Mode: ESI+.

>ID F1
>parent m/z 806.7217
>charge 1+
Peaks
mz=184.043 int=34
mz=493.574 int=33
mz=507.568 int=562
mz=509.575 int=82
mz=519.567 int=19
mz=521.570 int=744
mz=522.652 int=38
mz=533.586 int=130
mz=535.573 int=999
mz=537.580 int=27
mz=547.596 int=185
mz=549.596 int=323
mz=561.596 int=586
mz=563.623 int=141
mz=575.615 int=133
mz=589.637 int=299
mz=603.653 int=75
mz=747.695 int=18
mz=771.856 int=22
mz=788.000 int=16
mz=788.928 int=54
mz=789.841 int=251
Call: The ion is C50H96NO6+. This scan alone may not settle the call. It comes off at 4150 s.

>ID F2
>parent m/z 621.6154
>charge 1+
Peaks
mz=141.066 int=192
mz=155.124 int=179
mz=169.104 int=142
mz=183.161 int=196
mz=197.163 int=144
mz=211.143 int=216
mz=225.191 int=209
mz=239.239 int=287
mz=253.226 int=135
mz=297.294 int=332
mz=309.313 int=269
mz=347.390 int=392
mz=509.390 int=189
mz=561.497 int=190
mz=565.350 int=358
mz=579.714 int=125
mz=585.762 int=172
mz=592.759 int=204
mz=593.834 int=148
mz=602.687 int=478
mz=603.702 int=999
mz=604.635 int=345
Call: Low-mass fragments fit 141.066 C6H9N2O2+. No confident formula. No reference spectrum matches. It comes off at 4094 s.

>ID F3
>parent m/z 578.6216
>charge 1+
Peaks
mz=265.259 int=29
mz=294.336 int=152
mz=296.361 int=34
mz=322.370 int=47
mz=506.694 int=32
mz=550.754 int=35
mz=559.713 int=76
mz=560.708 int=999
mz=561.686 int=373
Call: Likely inorganic or metal-containing ion. It comes off at 4102 s.

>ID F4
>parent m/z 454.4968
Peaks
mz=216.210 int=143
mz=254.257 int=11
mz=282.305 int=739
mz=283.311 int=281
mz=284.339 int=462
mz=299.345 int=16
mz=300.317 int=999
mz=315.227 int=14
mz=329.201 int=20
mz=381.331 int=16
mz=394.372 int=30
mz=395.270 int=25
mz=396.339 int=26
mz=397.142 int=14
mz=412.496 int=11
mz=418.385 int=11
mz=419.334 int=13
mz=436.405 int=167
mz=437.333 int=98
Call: The ion is C30H64NO+. This scan alone may not settle the call. Some main peaks are unassigned, so the spectrum may be mixed. It comes off at 4139 s.

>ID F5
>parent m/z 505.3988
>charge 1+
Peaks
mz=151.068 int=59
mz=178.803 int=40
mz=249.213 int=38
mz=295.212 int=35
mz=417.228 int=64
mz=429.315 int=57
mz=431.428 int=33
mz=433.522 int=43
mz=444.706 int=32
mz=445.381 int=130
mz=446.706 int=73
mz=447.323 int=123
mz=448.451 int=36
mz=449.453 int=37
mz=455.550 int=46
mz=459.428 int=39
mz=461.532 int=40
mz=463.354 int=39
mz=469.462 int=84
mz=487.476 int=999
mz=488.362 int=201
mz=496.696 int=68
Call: Ion formula probably C30H53N2O4+. This scan alone may not settle the call. It comes off at 4137 s.

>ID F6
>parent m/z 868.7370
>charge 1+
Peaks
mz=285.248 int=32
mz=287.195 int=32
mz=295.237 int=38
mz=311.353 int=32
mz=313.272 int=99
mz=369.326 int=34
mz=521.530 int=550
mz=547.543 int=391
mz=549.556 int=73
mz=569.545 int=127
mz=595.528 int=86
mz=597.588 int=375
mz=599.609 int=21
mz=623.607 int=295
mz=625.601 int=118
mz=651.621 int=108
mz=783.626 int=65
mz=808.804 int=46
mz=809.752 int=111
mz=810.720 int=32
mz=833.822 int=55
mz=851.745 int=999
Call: Ion formula probably C55H98NO6+. It comes off at 4127 s.

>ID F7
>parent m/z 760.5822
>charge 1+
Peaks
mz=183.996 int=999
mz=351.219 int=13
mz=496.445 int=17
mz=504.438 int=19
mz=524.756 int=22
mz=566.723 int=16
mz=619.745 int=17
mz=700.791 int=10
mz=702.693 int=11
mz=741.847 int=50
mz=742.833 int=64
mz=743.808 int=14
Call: The ion is C42H83NO8P+. This scan alone may not settle the call. It comes off at 4105 s.

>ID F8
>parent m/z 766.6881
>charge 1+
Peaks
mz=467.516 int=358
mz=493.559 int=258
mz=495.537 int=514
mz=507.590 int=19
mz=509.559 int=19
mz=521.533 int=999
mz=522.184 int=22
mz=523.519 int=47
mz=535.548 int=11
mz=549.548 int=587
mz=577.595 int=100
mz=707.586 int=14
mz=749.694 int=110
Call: The ion is C47H92NO6+. This scan alone may not settle the call. It comes off at 4112 s.

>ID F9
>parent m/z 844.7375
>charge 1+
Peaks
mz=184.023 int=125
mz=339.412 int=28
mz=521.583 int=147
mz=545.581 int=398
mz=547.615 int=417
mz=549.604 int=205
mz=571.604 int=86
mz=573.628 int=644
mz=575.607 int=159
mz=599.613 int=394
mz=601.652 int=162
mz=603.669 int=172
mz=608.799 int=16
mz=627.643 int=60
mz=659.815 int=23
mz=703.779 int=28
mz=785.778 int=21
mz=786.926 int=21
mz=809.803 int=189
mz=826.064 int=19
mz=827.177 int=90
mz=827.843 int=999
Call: Ion formula probably C53H98NO6+. It comes off at 4145 s.

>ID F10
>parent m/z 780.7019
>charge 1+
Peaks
mz=392.433 int=13
mz=467.514 int=24
mz=479.550 int=24
mz=481.535 int=312 [C33H69O+]
mz=493.554 int=48
mz=495.549 int=555 [C34H71O+]
mz=507.554 int=503
mz=509.546 int=654
mz=521.538 int=432
mz=523.553 int=211
mz=535.544 int=999 [C36H71O2+]
mz=536.154 int=23
mz=537.549 int=109
mz=549.559 int=212 [C37H73O2+]
mz=563.564 int=432
mz=577.577 int=141
mz=591.618 int=26
mz=605.694 int=11
mz=721.654 int=24
mz=745.652 int=29
mz=763.107 int=37
mz=763.786 int=140
Call: The ion is C48H94NO6+. This scan alone may not settle the call. It comes off at 4146 s.

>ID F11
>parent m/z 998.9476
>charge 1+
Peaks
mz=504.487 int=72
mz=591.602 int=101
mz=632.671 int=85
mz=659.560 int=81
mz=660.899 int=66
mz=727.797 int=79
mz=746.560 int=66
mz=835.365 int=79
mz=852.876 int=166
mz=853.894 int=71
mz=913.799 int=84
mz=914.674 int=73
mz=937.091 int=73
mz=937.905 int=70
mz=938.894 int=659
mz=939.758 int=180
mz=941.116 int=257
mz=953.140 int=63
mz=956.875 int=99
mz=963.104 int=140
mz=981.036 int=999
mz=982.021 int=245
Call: Ion formula probably C65H124NO5+. This scan alone may not settle the call. It comes off at 4079 s.

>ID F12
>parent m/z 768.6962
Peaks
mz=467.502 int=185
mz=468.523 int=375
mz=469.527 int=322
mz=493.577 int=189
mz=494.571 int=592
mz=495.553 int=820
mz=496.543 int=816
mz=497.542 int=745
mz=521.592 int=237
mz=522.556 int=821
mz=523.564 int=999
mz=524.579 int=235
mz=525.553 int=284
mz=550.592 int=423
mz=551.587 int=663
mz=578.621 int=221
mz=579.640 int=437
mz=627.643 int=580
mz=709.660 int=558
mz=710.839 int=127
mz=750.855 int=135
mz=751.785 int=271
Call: Ion formula probably C47H92NO6+. What was isolated is the M+2 isotope of that ion. It comes off at 4123 s.

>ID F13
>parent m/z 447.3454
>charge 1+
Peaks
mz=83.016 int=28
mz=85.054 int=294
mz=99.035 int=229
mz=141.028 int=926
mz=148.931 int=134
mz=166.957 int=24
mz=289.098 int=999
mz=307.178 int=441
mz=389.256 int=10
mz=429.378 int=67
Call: Ion formula probably C28H47O4+. This scan alone may not settle the call. Some main peaks are unassigned, so the spectrum may be mixed. It comes off at 4090 s.

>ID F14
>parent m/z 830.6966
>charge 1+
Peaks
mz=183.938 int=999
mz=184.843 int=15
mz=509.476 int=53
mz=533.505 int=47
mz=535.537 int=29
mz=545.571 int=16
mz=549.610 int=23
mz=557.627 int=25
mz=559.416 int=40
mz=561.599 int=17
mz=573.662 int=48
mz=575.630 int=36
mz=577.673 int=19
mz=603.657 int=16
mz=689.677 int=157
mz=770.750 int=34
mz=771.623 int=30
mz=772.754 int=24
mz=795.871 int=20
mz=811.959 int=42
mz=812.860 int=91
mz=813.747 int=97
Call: Ion formula probably C48H97NO7P+. This scan alone may not settle the call. Some main peaks are unassigned, so the spectrum may be mixed. It comes off at 4134 s.

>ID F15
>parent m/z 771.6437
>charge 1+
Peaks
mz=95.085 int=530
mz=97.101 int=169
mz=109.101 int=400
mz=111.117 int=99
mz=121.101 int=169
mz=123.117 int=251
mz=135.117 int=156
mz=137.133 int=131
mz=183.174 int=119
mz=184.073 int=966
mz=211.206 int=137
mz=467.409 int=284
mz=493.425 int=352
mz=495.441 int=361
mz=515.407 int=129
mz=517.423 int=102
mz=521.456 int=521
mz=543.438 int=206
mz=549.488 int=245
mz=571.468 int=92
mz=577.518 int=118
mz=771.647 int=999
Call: Low-mass fragments fit 137.133 C10H17+, 135.117 C10H15+, 123.117 C9H15+, 121.101 C9H13+, 111.117 C8H15+, 109.101 C8H13+, 97.101 C7H13+, 95.085 C7H11+. No confident formula. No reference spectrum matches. It comes off at 4120 s.

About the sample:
Sample origin: Homo sapiens
MS platform: LTQ Orbitrap Velos
Study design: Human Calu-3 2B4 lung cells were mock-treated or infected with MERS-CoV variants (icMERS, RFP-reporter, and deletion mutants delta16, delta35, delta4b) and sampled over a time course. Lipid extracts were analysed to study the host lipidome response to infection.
Treatment: MERS-CoV delta4b mutant infection
Material: Calu-3 2B4 cells
Method: lipidomics, positive mode
Time: 12 hours
Study: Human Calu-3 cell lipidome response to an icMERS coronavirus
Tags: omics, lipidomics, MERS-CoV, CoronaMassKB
